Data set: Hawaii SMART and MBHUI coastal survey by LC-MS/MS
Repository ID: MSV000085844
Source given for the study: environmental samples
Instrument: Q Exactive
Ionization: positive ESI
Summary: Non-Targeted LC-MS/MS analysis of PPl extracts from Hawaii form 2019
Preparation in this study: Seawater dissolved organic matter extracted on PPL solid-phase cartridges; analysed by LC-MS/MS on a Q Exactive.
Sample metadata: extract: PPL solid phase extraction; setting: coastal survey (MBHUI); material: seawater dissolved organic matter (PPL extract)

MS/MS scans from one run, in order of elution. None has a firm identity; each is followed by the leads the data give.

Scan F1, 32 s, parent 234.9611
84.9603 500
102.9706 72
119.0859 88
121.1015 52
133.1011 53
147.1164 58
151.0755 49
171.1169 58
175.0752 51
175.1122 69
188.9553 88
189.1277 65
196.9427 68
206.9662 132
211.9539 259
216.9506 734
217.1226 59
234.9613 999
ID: Reads as inorganic or metal-containing ion.

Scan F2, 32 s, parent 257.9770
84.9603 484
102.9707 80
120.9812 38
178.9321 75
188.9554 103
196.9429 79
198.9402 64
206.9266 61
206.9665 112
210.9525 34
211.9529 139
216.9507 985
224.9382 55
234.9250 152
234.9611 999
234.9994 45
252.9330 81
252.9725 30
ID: Reads as inorganic or metal-containing ion.

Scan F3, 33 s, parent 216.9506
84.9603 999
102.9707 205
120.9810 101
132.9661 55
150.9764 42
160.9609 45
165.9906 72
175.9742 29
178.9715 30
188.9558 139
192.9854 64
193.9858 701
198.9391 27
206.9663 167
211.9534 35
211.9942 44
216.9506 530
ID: Reads as inorganic or metal-containing ion.

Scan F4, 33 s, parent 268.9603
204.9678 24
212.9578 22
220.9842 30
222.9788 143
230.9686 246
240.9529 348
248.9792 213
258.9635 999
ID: Reads as inorganic or metal-containing ion.

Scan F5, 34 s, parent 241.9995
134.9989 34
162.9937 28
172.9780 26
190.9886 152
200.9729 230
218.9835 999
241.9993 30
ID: Reads as inorganic or metal-containing ion.

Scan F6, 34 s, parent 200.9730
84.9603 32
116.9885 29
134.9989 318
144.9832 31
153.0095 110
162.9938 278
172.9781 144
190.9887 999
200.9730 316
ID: Reads as calcium adduct ion (CaC8H3NO3+).

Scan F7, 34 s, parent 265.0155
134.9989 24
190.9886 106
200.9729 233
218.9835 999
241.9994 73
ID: Reads as metal adduct ion.

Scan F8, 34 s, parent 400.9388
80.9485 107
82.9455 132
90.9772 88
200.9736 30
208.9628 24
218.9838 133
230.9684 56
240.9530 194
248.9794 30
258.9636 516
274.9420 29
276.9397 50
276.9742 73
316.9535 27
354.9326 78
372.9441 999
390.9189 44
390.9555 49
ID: Reads as inorganic or metal-containing ion.

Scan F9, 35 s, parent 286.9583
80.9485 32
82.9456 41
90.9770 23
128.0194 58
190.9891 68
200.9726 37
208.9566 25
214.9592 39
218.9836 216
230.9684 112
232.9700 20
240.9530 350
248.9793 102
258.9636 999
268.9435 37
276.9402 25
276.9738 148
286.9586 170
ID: Reads as inorganic or metal-containing ion.

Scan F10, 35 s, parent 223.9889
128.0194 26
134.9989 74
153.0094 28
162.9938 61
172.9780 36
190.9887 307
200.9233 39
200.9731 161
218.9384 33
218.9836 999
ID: Reads as metal adduct ion.

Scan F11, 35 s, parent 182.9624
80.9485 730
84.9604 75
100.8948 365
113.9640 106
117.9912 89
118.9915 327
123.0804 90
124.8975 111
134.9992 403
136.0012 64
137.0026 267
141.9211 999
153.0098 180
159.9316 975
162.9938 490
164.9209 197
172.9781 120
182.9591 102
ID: No annotation.

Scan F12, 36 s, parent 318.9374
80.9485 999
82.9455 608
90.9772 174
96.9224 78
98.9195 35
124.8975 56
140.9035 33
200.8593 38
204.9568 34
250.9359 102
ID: Reads as inorganic or metal-containing ion.

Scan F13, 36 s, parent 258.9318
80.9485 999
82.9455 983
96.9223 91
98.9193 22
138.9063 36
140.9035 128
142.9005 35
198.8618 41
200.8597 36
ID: Reads as inorganic or metal-containing ion.

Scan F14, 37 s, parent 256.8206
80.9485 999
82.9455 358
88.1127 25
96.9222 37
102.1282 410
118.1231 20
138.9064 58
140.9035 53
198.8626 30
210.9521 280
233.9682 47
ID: Reads as inorganic or metal-containing ion. A better scan would help confirm this.

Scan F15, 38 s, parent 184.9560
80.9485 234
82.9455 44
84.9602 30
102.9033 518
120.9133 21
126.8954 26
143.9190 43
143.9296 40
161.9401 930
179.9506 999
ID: Reads as inorganic or metal-containing ion.

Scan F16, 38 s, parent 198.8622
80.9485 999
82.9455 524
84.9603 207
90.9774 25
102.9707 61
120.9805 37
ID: Reads as inorganic or metal-containing ion.

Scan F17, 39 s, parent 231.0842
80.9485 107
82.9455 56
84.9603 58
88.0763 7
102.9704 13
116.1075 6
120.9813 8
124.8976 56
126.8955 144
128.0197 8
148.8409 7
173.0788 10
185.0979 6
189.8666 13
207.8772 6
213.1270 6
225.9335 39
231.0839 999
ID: Reads as inorganic or metal-containing ion.

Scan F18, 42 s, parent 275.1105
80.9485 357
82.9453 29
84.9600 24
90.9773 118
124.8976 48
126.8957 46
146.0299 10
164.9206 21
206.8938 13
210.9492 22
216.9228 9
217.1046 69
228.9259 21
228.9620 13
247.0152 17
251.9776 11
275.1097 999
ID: Reads as inorganic or metal-containing ion.

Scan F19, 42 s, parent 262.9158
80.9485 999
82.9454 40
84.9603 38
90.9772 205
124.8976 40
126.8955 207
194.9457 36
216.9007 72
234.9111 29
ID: Reads as inorganic or metal-containing ion.

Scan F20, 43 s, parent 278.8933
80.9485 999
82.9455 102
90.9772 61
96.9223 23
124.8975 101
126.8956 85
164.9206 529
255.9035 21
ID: Reads as inorganic or metal-containing ion.

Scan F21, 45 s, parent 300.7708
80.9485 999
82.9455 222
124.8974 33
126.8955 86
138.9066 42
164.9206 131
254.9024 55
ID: Reads as inorganic or metal-containing ion.

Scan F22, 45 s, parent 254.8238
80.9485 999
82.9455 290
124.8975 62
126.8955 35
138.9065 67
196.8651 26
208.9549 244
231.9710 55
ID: Reads as inorganic or metal-containing ion.

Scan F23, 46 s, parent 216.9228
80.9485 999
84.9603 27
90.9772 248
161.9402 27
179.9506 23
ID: Reads as inorganic or metal-containing ion.

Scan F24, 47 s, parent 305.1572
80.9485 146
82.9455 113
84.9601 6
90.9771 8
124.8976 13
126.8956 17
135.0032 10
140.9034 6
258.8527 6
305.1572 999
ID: Tentative composition C12H26NaO7+. This ion alone may not settle the call.

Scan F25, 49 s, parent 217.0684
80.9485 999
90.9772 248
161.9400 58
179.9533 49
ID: Reads as inorganic or metal-containing ion.
